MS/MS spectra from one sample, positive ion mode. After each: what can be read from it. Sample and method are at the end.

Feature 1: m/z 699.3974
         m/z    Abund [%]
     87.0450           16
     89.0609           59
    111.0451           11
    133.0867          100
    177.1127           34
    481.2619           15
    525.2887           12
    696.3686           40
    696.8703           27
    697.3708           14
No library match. No confident formula. Fragments with one fitting formula: 133.0867 C6H13O3+, 111.0451 C6H7O2+, 89.0609 C4H9O2+, 87.0450 C4H7O2+. Possible markers: 133.0867 (polyethylene glycol unit), 89.0609 (polyethylene glycol unit). Retention 4.0 min.

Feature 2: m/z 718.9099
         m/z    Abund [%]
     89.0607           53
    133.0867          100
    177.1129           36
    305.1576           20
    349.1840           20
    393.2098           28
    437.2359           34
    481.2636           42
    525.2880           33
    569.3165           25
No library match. No confident formula. Fragments with one fitting formula: 133.0867 C6H13O3+, 89.0607 C4H9O2+. Possible markers: 133.0867 (polyethylene glycol unit), 89.0607 (polyethylene glycol unit). Retention 4.0 min.

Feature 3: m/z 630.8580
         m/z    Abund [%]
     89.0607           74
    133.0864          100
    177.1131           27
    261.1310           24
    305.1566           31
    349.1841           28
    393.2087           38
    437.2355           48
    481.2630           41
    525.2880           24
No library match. No confident formula. Fragments with one fitting formula: 89.0607 C4H9O2+. Possible markers: 89.0607 (polyethylene glycol unit). Retention 3.9 min.

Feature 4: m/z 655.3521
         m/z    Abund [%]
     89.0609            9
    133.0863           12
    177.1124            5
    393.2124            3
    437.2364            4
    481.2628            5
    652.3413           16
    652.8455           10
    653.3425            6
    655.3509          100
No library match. No confident formula. Fragments with one fitting formula: 89.0609 C4H9O2+. Possible markers: 89.0609 (polyethylene glycol unit). Retention 3.9 min.

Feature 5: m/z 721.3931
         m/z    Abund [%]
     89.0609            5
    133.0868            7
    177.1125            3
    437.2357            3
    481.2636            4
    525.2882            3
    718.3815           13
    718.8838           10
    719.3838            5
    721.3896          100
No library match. No confident formula. Fragments with one fitting formula: 133.0868 C6H13O3+, 89.0609 C4H9O2+. Possible markers: 133.0868 (polyethylene glycol unit), 89.0609 (polyethylene glycol unit). Retention 4.0 min.

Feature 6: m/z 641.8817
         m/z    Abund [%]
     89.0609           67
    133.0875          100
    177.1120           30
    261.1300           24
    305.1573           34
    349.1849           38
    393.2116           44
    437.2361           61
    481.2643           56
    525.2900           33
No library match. No confident formula. Fragments with one fitting formula: 133.0875 C6H13O3+, 89.0609 C4H9O2+. Possible markers: 133.0875 (polyethylene glycol unit), 89.0609 (polyethylene glycol unit). Retention 4.0 min.

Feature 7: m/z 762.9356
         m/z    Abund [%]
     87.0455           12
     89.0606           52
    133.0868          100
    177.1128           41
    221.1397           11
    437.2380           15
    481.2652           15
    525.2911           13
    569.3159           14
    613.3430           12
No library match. No confident formula. Fragments with one fitting formula: 133.0868 C6H13O3+, 89.0606 C4H9O2+. Possible markers: 133.0868 (polyethylene glycol unit), 89.0606 (polyethylene glycol unit). Retention 4.1 min.

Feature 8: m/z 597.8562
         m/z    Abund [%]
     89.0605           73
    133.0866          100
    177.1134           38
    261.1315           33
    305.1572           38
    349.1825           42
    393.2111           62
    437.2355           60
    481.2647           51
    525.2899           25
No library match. No confident formula. Fragments with one fitting formula: 89.0605 C4H9O2+. Possible markers: 89.0605 (polyethylene glycol unit). Retention 3.9 min.

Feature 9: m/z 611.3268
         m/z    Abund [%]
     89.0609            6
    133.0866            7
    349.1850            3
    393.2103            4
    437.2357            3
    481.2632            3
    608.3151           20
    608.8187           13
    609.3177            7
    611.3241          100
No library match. No confident formula. Fragments with one fitting formula: 89.0609 C4H9O2+. Possible markers: 89.0609 (polyethylene glycol unit). Retention 3.9 min.

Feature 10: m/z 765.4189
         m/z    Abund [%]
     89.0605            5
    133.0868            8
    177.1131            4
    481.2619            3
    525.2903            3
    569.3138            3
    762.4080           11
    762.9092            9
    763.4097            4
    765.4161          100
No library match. No confident formula. Fragments with one fitting formula: 133.0868 C6H13O3+, 89.0605 C4H9O2+. Possible markers: 133.0868 (polyethylene glycol unit), 89.0605 (polyethylene glycol unit). Retention 4.1 min.

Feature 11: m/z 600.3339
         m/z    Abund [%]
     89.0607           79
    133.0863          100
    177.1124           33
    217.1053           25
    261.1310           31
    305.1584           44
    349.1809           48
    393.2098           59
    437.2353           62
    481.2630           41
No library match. No confident formula. Fragments with one fitting formula: 89.0607 C4H9O2+. Possible markers: 89.0607 (polyethylene glycol unit). Retention 3.9 min.

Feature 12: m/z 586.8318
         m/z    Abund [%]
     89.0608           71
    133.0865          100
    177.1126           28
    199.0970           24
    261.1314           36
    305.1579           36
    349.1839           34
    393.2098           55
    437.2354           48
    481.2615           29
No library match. No confident formula. Fragments with one fitting formula: 89.0608 C4H9O2+. Possible markers: 89.0608 (polyethylene glycol unit). Retention 3.8 min.

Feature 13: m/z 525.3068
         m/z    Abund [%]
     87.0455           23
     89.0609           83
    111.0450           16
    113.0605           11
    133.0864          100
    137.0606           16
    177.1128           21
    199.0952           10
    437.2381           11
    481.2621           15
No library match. No confident formula. Fragments with one fitting formula: 113.0605 C6H9O2+, 111.0450 C6H7O2+, 89.0609 C4H9O2+. Possible markers: 89.0609 (polyethylene glycol unit). Retention 4.2 min.

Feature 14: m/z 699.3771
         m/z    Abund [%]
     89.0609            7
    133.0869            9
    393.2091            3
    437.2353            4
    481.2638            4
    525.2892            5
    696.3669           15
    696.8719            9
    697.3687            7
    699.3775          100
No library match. No confident formula. Fragments with one fitting formula: 133.0869 C6H13O3+, 89.0609 C4H9O2+. Possible markers: 133.0869 (polyethylene glycol unit), 89.0609 (polyethylene glycol unit). Retention 4.0 min.

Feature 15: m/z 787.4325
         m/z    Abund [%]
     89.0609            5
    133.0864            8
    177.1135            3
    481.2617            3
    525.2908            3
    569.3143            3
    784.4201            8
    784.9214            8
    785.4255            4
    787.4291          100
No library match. No confident formula. Fragments with one fitting formula: 89.0609 C4H9O2+. Possible markers: 89.0609 (polyethylene glycol unit). Retention 4.1 min.

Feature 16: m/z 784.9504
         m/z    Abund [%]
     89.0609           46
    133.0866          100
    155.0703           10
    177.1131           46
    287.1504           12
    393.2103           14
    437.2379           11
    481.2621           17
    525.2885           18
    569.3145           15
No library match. No confident formula. Fragments with one fitting formula: 89.0609 C4H9O2+. Possible markers: 89.0609 (polyethylene glycol unit). Retention 4.2 min.

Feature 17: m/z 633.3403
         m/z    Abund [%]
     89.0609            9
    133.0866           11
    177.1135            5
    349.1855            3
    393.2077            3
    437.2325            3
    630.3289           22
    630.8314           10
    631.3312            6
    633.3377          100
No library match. No confident formula. Fragments with one fitting formula: 89.0609 C4H9O2+. Possible markers: 89.0609 (polyethylene glycol unit). Retention 3.9 min.

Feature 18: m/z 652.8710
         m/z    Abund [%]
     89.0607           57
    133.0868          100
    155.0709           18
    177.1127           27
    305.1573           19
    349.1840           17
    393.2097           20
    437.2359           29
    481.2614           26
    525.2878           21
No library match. No confident formula. Fragments with one fitting formula: 133.0868 C6H13O3+, 89.0607 C4H9O2+. Possible markers: 133.0868 (polyethylene glycol unit), 89.0607 (polyethylene glycol unit). Retention 4.0 min.

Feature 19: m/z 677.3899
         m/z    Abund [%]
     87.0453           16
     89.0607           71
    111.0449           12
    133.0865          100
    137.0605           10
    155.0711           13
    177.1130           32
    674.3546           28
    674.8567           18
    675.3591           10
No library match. No confident formula. Fragments with one fitting formula: 111.0449 C6H7O2+, 89.0607 C4H9O2+, 87.0453 C4H7O2+. Possible markers: 89.0607 (polyethylene glycol unit). Retention 4.0 min.

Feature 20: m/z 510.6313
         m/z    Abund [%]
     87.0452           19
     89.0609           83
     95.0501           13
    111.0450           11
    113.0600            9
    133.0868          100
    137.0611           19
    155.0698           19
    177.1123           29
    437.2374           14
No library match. No confident formula. Fragments with one fitting formula: 137.0611 C8H9O2+, 133.0868 C6H13O3+, 111.0450 C6H7O2+, 95.0501 C6H7O+, 89.0609 C4H9O2+, 87.0452 C4H7O2+. Possible markers: 133.0868 (polyethylene glycol unit), 89.0609 (polyethylene glycol unit). Retention 4.1 min.

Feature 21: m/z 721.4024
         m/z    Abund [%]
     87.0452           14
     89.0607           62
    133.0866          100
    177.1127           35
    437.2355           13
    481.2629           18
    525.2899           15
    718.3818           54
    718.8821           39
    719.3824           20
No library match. No confident formula. Fragments with one fitting formula: 89.0607 C4H9O2+, 87.0452 C4H7O2+. Possible markers: 89.0607 (polyethylene glycol unit). Retention 4.1 min.

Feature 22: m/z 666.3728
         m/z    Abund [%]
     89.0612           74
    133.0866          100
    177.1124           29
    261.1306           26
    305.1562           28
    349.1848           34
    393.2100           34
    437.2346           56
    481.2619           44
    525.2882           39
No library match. No confident formula. Retention 4.0 min.

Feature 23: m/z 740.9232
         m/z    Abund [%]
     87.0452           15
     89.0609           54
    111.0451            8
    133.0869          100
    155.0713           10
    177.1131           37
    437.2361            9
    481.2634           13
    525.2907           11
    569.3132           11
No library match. No confident formula. Fragments with one fitting formula: 155.0713 C8H11O3+, 133.0869 C6H13O3+, 111.0451 C6H7O2+, 89.0609 C4H9O2+, 87.0452 C4H7O2+. Possible markers: 133.0869 (polyethylene glycol unit), 89.0609 (polyethylene glycol unit). Retention 4.1 min.

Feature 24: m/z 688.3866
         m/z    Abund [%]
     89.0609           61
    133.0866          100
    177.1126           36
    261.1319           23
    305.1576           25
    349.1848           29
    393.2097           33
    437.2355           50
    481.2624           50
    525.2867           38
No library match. No confident formula. Fragments with one fitting formula: 89.0609 C4H9O2+. Possible markers: 89.0609 (polyethylene glycol unit). Retention 4.0 min.

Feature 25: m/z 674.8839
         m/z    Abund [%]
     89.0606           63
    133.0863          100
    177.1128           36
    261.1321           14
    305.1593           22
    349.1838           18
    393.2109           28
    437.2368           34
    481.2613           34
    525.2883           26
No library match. No confident formula. Fragments with one fitting formula: 89.0606 C4H9O2+. Possible markers: 89.0606 (polyethylene glycol unit). Retention 4.0 min.

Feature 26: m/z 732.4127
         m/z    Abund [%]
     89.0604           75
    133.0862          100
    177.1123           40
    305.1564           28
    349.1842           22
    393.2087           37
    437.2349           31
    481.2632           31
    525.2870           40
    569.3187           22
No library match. No confident formula. Fragments with one fitting formula: 89.0604 C4H9O2+. Possible markers: 89.0604 (polyethylene glycol unit). Retention 4.1 min.

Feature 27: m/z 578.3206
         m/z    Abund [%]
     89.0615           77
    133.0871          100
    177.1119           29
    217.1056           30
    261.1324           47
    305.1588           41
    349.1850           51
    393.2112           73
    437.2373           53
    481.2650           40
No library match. No confident formula. Fragments with one fitting formula: 133.0871 C6H13O3+. Possible markers: 133.0871 (polyethylene glycol unit). Retention 3.8 min.

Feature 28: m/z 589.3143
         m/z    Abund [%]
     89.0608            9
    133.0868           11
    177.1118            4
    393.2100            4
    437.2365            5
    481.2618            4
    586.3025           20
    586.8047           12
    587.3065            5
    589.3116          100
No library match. No confident formula. Fragments with one fitting formula: 133.0868 C6H13O3+, 89.0608 C4H9O2+. Possible markers: 133.0868 (polyethylene glycol unit), 89.0608 (polyethylene glycol unit). Retention 3.9 min.

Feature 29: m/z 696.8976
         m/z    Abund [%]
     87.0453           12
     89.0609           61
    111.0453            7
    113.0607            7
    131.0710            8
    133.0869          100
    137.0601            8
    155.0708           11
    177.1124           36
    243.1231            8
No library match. No confident formula. Fragments with one fitting formula: 133.0869 C6H13O3+, 113.0607 C6H9O2+, 111.0453 C6H7O2+, 89.0609 C4H9O2+, 87.0453 C4H7O2+. Possible markers: 133.0869 (polyethylene glycol unit), 89.0609 (polyethylene glycol unit). Retention 4.1 min.

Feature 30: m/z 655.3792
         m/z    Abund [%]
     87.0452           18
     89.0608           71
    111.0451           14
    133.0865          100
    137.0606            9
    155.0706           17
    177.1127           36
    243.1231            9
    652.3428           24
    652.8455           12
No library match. No confident formula. Fragments with one fitting formula: 111.0451 C6H7O2+, 89.0608 C4H9O2+, 87.0452 C4H7O2+. Possible markers: 89.0608 (polyethylene glycol unit). Retention 4.0 min.

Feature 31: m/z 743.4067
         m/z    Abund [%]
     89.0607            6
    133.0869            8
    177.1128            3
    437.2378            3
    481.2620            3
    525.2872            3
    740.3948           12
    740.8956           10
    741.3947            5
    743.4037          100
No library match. No confident formula. Fragments with one fitting formula: 133.0869 C6H13O3+, 89.0607 C4H9O2+. Possible markers: 133.0869 (polyethylene glycol unit), 89.0607 (polyethylene glycol unit). Retention 4.1 min.

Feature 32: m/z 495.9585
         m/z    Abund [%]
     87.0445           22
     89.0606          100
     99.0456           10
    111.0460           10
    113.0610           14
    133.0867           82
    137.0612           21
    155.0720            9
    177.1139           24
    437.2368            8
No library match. No confident formula. Fragments with one fitting formula: 155.0720 C8H11O3+, 137.0612 C8H9O2+, 133.0867 C6H13O3+, 113.0610 C6H9O2+, 89.0606 C4H9O2+, 87.0445 C4H7O2+. Possible markers: 133.0867 (polyethylene glycol unit), 89.0606 (polyethylene glycol unit). Retention 4.1 min.

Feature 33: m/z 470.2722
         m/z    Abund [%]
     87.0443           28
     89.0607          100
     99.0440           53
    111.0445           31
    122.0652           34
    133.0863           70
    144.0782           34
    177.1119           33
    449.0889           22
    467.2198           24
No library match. No confident formula. Fragments with one fitting formula: 89.0607 C4H9O2+, 87.0443 C4H7O2+. Possible markers: 89.0607 (polyethylene glycol unit). Retention 3.9 min.

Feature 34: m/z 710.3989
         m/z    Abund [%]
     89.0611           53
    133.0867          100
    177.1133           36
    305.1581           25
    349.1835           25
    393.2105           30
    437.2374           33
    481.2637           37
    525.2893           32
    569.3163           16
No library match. No confident formula. Fragments with one fitting formula: 133.0867 C6H13O3+, 89.0611 C4H9O2+. Possible markers: 133.0867 (polyethylene glycol unit), 89.0611 (polyethylene glycol unit). Retention 4.1 min.

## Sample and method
Organism: Diceros bicornis
Mass spectrometer: maXis
Preparation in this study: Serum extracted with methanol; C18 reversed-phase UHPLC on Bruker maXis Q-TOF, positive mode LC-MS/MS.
This injection: extract: methanol; material: serum
Title: SD Zoo - Rhino serum - 2020
